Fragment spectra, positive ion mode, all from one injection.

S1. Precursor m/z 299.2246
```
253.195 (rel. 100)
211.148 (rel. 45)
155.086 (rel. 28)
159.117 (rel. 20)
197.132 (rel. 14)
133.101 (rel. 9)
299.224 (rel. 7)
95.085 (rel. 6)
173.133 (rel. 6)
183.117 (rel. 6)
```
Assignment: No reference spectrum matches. No formula scored well. Low-mass fragments fit 95.085 C7H11+. Retention 5.5 min.

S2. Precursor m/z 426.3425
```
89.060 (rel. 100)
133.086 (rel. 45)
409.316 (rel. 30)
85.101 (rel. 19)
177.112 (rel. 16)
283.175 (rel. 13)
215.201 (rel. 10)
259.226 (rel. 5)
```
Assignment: [M+NH4]+ of C21H44O7; best candidate, uncertain: CCCCCCCCCOCCOCCOCCOCCOCCOCCO. Retention 5.5 min.
Peaks: 409.316: C21H45O7+ (loss of NH3); 283.175: C12H27O7+; 215.201: C13H27O2+; 177.112: C8H17O4+; 133.086: C6H13O3+; 89.060: C4H9O2+; 85.101: C6H13+
Possible structures for C21H44O7 [M+NH4]+ (probability): CCCCCCCCCOCCOCCOCCOCCOCCOCCO, p=0.66; none of these, p=0.34

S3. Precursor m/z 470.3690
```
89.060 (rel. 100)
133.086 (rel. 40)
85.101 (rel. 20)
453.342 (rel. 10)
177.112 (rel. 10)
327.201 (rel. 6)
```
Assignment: [M+NH4]+ of C23H48O8; best candidate, uncertain: CCCCCCCCCOCCOCCOCCOCCOCCOCCOCCO. Retention 5.6 min.
Peaks: 453.342: C23H49O8+ (loss of NH3); 327.201: C14H31O8+; 177.112: C8H17O4+; 133.086: C6H13O3+; 89.060: C4H9O2+; 85.101: C6H13+
Possible structures for C23H48O8 [M+NH4]+ (probability): CCCCCCCCCOCCOCCOCCOCCOCCOCCOCCO, p=0.62; none of these, p=0.38

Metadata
Organism listed for the study: Homo sapiens
Instrument: Q Exactive
Preparation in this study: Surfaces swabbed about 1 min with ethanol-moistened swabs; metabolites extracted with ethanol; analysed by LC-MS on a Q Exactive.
Setting: house
Extract: ethanol
Material: surface swab
Data set: Homechem LCMS data
